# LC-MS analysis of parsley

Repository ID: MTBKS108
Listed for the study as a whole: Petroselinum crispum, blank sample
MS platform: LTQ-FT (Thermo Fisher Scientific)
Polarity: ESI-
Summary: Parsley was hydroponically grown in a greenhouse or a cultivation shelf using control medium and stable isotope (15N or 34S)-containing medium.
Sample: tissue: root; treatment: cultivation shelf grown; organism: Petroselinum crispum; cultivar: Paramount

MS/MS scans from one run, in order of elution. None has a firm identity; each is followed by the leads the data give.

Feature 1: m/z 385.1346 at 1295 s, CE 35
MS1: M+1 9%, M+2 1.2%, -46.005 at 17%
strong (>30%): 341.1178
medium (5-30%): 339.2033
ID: Tentative composition C14H25O12-. This ion alone may not settle the call. Some main peaks are unassigned, so the spectrum may be mixed.

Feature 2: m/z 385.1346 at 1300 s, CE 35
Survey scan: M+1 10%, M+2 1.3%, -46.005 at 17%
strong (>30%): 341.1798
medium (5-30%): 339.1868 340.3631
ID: Tentative composition C14H25O12-. This ion alone may not settle the call. Some main peaks are unassigned, so the spectrum may be mixed.

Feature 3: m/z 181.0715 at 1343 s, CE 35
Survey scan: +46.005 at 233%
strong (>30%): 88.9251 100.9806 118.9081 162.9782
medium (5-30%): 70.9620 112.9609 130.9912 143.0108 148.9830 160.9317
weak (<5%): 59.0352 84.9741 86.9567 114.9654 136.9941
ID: Tentative composition C6H13O6-. Some main peaks are unassigned, so the spectrum may be mixed.

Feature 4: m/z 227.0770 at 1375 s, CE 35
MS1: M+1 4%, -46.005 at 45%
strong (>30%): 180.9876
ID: Ion formula C7H15O8-; adduct and structure open. This scan alone may not settle the call. Some main peaks are unassigned, so the spectrum may be mixed.

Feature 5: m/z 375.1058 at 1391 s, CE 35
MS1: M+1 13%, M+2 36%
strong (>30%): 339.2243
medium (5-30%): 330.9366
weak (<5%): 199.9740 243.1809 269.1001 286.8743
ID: Tentative composition C13H24ClO10-. This ion alone may not settle the call. Some main peaks are unassigned, so the spectrum may be mixed.

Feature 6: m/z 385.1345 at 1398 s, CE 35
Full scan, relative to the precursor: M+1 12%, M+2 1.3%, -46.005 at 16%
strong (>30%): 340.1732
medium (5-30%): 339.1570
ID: Tentative composition C14H25O12-. This ion alone may not settle the call. Some main peaks are unassigned, so the spectrum may be mixed.

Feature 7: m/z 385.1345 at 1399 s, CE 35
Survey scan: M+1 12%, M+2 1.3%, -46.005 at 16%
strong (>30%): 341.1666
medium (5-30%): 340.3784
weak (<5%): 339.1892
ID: Tentative composition C14H25O12-. This ion alone may not settle the call. Some main peaks are unassigned, so the spectrum may be mixed.

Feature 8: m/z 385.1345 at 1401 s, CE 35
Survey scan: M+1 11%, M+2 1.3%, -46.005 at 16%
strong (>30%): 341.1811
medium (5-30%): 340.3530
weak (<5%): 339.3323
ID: Tentative composition C14H25O12-. This ion alone may not settle the call. Some main peaks are unassigned, so the spectrum may be mixed.

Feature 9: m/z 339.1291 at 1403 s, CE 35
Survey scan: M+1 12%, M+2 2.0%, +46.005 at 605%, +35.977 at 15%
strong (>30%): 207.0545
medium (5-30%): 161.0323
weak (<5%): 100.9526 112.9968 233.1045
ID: Tentative composition C13H23O10-. This scan alone may not settle the call. Some main peaks are unassigned, so the spectrum may be mixed.

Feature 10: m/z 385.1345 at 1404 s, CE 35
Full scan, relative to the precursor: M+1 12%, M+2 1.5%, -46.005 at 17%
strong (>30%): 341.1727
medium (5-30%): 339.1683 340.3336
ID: Tentative composition C14H25O12-. This ion alone may not settle the call. Some main peaks are unassigned, so the spectrum may be mixed.

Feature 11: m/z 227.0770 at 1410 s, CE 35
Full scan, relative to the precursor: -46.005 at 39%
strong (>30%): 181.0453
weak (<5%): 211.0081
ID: Ion formula C7H15O8-; adduct and structure open. This ion alone may not settle the call. Some main peaks are unassigned, so the spectrum may be mixed.

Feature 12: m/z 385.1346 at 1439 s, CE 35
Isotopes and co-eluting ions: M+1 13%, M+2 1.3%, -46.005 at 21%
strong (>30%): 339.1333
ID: Tentative composition C14H25O12-.

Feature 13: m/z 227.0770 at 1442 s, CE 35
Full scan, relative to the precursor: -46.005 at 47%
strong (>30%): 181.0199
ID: Ion formula C7H15O8-; adduct and structure open. This ion alone may not settle the call. Some main peaks are unassigned, so the spectrum may be mixed.

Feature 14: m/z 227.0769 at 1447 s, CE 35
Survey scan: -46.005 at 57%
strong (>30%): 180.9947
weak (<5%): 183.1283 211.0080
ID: Tentative composition C7H15O8-. This ion alone may not settle the call. Some main peaks are unassigned, so the spectrum may be mixed.

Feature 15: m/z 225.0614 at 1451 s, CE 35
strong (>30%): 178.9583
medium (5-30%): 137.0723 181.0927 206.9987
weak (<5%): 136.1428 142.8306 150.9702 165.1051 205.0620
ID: Tentative composition C7H13O8-. This scan alone may not settle the call. Some main peaks are unassigned, so the spectrum may be mixed. The spectrum may be mixed.

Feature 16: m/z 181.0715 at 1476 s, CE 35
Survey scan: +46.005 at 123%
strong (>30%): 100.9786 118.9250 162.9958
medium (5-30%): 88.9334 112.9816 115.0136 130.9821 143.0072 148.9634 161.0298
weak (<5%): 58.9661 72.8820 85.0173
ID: Tentative composition C6H13O6-. Some main peaks are unassigned, so the spectrum may be mixed.
